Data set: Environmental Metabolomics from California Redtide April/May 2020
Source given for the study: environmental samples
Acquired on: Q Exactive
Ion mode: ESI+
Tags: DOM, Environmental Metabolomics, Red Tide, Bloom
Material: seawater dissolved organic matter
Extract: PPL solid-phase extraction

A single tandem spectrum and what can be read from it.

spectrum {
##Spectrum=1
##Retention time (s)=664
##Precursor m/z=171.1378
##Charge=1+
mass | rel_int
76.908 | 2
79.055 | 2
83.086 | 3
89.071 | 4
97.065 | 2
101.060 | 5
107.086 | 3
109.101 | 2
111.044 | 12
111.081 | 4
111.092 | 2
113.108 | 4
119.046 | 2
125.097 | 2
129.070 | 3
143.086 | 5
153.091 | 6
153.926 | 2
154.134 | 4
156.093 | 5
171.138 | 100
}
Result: C10H19O2+; most likely C10H18O2 as [M+H]+. No structure assigned.
